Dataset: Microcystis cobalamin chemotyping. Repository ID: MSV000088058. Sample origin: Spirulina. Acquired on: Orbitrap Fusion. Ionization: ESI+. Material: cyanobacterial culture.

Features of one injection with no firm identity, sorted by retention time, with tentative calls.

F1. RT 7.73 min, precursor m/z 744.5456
strong (>30%): 255.2315 [C16H31O2+]
medium (5-30%): 59.0499 [C3H7O+] 103.0756 [C5H11O2+] 256.2348 299.0613 [C9H15O11+]
weak (<5%): 73.0474 89.0602 [C4H9O2+] 91.0578 95.0857 109.1014 133.0856 147.1013 [C7H15O3+] 167.0551 359.0275
Identity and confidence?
Likely formula C37H74O13 ([M+NH4]+, ion C37H78NO13+).
Ranked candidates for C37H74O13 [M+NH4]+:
  CCCCCCCCCCCCCC(=O)OCCOCCOCCOCCOCCOCCOCCOCCOCCOCCOCCOC (in silico) 0.20
  not listed 0.80

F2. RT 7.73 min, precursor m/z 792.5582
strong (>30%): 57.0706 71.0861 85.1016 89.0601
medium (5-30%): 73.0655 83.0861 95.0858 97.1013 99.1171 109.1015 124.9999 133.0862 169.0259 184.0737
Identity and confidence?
Ion formula probably C38H80NO15+. What was isolated is the M+2 isotope of that ion.

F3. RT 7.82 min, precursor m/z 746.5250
strong (>30%): 227.2003 [C14H27O2+]
medium (5-30%): 89.0601 [C4H9O2+] 133.0859 [C6H13O3+] 228.2036
weak (<5%): 184.0732
Best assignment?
[M+NH4]+ of C36H72O14; probably CCCCCCCCCCCC(=O)OCCOCCOCCOCCOCCOCCOCCOCCOCCOCCOCCOCCO or a near isomer. Likely class: Fatty Acyls.
Ranked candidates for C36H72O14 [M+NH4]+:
  CCCCCCCCCCCC(=O)OCCOCCOCCOCCOCCOCCOCCOCCOCCOCCOCCOCCO 0.71
  not listed 0.29

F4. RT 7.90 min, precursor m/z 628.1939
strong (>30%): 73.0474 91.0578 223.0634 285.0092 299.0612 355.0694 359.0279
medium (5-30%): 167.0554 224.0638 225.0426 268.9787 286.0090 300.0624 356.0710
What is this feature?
Reads as siloxane background ion.

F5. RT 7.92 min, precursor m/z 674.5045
strong (>30%): 89.0601 [C4H9O2+] 133.0859 [C6H13O3+]
medium (5-30%): 57.0706 [C4H9+] 71.0861 [C5H11+] 73.0654 [C4H9O+] 85.1016 [C6H13+] 87.0444 [C4H7O2+] 117.0912 [C6H13O2+] 177.1119 [C8H17O4+]
weak (<5%): 90.0635 97.1014 99.1173 [C7H15+] 131.0702 134.0894
Annotation?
Tentatively CCCCCCCCCCCOCCOCCOCCOCCOCCOCCOCCOCCOCCOCCOCCO or a related isomer (C33H68O12, [M+NH4]+). Likely class: Organooxygen compounds.
Ranked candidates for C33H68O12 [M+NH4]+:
  CCCCCCCCCCCOCCOCCOCCOCCOCCOCCOCCOCCOCCOCCOCCO 0.66
  not listed 0.34

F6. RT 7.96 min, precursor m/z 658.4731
strong (>30%): 227.2003 [C14H27O2+]
medium (5-30%): 89.0600 [C4H9O2+] 133.0858 [C6H13O3+] 228.2031
weak (<5%): 383.1031
Best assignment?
[M+NH4]+ of C32H64O12; probably CCCCCCCCCCCC(=O)OCCOCCOCCOCCOCCOCCOCCOCCOCCOCCO or a near isomer. Likely class: Fatty Acyls.
Ranked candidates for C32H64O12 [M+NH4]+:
  CCCCCCCCCCCC(=O)OCCOCCOCCOCCOCCOCCOCCOCCOCCOCCO 0.74
  not listed 0.26

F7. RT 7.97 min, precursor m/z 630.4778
strong (>30%): 89.0601 [C4H9O2+] 133.0859 [C6H13O3+]
medium (5-30%): 57.0706 [C4H9+] 71.0861 [C5H11+] 73.0654 [C4H9O+] 85.1017 [C6H13+] 87.0445 [C4H7O2+] 177.1121 [C8H17O4+]
weak (<5%): 73.0475 91.0578 99.1169 117.0911 [C6H13O2+] 355.0695 357.0675
Which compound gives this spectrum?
Tentatively CCCCCCCCCCCOCCOCCOCCOCCOCCOCCOCCOCCOCCOCCO or a related isomer (C31H64O11, [M+NH4]+). Likely class: Organooxygen compounds.
Ranked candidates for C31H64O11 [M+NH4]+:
  CCCCCCCCCCCOCCOCCOCCOCCOCCOCCOCCOCCOCCOCCO 0.59
  not listed 0.41

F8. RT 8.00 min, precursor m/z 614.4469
strong (>30%): 227.2004 [C14H27O2+]
medium (5-30%): 89.0601 [C4H9O2+] 133.0860 [C6H13O3+] 228.2037
weak (<5%): 71.0862 90.0635
Best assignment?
[M+NH4]+ of C30H60O11; probably CCCCCCCCCCCC(=O)OCCOCCOCCOCCOCCOCCOCCOCCOCCO or a near isomer. Likely class: Fatty Acyls.
Ranked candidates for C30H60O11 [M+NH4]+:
  CCCCCCCCCCCC(=O)OCCOCCOCCOCCOCCOCCOCCOCCOCCO 0.72
  not listed 0.28

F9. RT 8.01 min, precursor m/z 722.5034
strong (>30%): 71.0861 [C5H11+] 89.0601 [C4H9O2+] 133.0858 [C6H13O3+]
medium (5-30%): 57.0706 [C4H9+] 85.1016 [C6H13+] 87.0446 [C4H7O2+] 121.0648 [C8H9O+] 147.0802 [C10H11O+] 149.0961 [C10H13O+] 165.0908 [C10H13O2+] 177.1121 [C8H17O4+] 247.2054 [C17H27O+] 291.2315 [C19H31O2+]
weak (<5%): 131.0703 [C6H11O3+]
Identity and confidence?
Tentatively CCCCCCCCCc1ccc(OCCOCCOCCOCCOCCOCCOCCOCCOCCOCCOCCO)cc1 or a related isomer (C37H68O12, [M+NH4]+). Likely class: Phenol ethers.
Ranked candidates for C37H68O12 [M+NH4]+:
  CCCCCCCCCc1ccc(OCCOCCOCCOCCOCCOCCOCCOCCOCCOCCOCCO)cc1 0.37
  CCCCCCC(C)(C)c1ccc(OCCOCCOCCOCCOCCOCCOCCOCCOCCOCCOCCO)cc1 0.11
  CCC(C)CCC(CC)c1ccc(OCCOCCOCCOCCOCCOCCOCCOCCOCCOCCOCCO)cc1 0.06
  not listed 0.46

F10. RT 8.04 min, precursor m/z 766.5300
strong (>30%): 71.0861 [C5H11+] 89.0601 [C4H9O2+] 133.0859 [C6H13O3+]
medium (5-30%): 57.0707 [C4H9+] 85.1016 [C6H13+] 87.0444 [C4H7O2+] 109.1016 [C8H13+] 121.0649 [C8H9O+] 147.0806 [C10H11O+] 149.0962 [C10H13O+] 165.0908 [C10H13O2+] 177.1121 [C8H17O4+] 247.2053 [C17H27O+] 291.2317 [C19H31O2+]
Annotation?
Tentatively CCCCCCCCCc1ccc(OCCOCCOCCOCCOCCOCCOCCOCCOCCOCCOCCOCCO)cc1 or a related isomer (C39H72O13, [M+NH4]+). Likely class: Phenol ethers.
Ranked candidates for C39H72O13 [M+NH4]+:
  CCCCCCCCCc1ccc(OCCOCCOCCOCCOCCOCCOCCOCCOCCOCCOCCOCCO)cc1 0.34
  CCCCCCC(C)(C)c1ccc(OCCOCCOCCOCCOCCOCCOCCOCCOCCOCCOCCOCCO)cc1 0.10
  CCC(C)CCC(CC)c1ccc(OCCOCCOCCOCCOCCOCCOCCOCCOCCOCCOCCOCCO)cc1 0.06
  CCCCC(CCCC)c1ccc(OCCOCCOCCOCCOCCOCCOCCOCCOCCOCCOCCOCCO)cc1 0.03
  not listed 0.47

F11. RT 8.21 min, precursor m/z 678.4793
strong (>30%): 89.0602 [C4H9O2+] 133.0859 [C6H13O3+]
medium (5-30%): 57.0707 [C4H9+] 71.0862 [C5H11+] 85.1017 [C6H13+] 87.0445 [C4H7O2+] 121.0649 [C8H9O+] 147.0803 [C10H11O+] 149.0960 [C10H13O+] 165.0906 [C10H13O2+] 177.1116 [C8H17O4+] 247.2053 [C17H27O+] 291.2315 [C19H31O2+] 516.3204
Which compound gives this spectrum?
Tentatively CCCCCCCCCc1ccc(OCCOCCOCCOCCOCCOCCOCCOCCOCCOCCO)cc1 or a related isomer (C35H64O11, [M+NH4]+).
Ranked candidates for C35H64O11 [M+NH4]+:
  CCCCCCCCCc1ccc(OCCOCCOCCOCCOCCOCCOCCOCCOCCOCCO)cc1 0.17
  CCCCCCC(C)(C)c1ccc(OCCOCCOCCOCCOCCOCCOCCOCCOCCOCCO)cc1 0.14
  CC(C)CC(C)CC(C)c1ccc(OCCOCCOCCOCCOCCOCCOCCOCCOCCOCCO)cc1 0.06
  not listed 0.63

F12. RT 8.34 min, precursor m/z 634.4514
strong (>30%): 89.0601 [C4H9O2+] 133.0859 [C6H13O3+]
medium (5-30%): 57.0706 [C4H9+] 71.0861 [C5H11+] 85.1017 [C6H13+] 87.0444 [C4H7O2+] 121.0649 [C8H9O+] 147.0800 [C10H11O+] 149.0963 [C10H13O+] 165.0913 [C10H13O2+] 177.1119 [C8H17O4+] 247.2055 [C17H27O+] 291.2314 [C19H31O2+] 514.3075
Which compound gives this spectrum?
[M+NH4]+ of C33H60O10; best candidate, uncertain: Nonoxynol-9, CCCCCCCCCc1ccc(OCCOCCOCCOCCOCCOCCOCCOCCOCCO)cc1.
Ranked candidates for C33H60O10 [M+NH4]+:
  Nonoxynol-9, CCCCCCCCCc1ccc(OCCOCCOCCOCCOCCOCCOCCOCCOCCO)cc1 0.52
  CCCCCCC(C)(C)c1ccc(OCCOCCOCCOCCOCCOCCOCCOCCOCCO)cc1 0.08
  CCC(C)CC(C)(CC)c1ccc(OCCOCCOCCOCCOCCOCCOCCOCCOCCO)cc1 0.06
  CCC(C)CCC(CC)c1ccc(OCCOCCOCCOCCOCCOCCOCCOCCOCCO)cc1 0.06
  not listed 0.28

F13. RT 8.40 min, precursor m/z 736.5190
strong (>30%): 89.0601 [C4H9O2+] 133.0858 [C6H13O3+]
medium (5-30%): 57.0706 [C4H9+] 59.0612 71.0862 [C5H11+] 85.1016 [C6H13+] 87.0446 [C4H7O2+] 121.0650 [C8H9O+] 131.0704 [C6H11O3+] 147.0801 [C10H11O+] 165.0907 [C10H13O2+] 177.1120 [C8H17O4+] 261.2210 [C18H29O+] 305.2463
Identity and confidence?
Likely formula C38H70O12 ([M+NH4]+, ion C38H74NO12+).
Ranked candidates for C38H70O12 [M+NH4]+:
  CCCCCCCCCCc1ccc(OCCOCCOCCOCCOCCOCCOCCOCCOCCOCCOCCO)cc1 (in silico) 0.12
  not listed 0.88

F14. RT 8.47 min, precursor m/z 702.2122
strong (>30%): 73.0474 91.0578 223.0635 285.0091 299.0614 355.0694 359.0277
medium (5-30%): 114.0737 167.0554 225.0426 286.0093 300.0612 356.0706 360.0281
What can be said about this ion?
Reads as siloxane background ion.

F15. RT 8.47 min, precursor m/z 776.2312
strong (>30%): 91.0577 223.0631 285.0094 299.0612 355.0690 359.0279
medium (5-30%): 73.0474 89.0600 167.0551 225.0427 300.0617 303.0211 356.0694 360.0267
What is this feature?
Reads as siloxane background ion.

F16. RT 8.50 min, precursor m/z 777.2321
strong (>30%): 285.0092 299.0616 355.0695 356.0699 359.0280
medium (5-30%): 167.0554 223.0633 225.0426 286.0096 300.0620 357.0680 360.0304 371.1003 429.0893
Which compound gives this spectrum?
Reads as siloxane background ion.
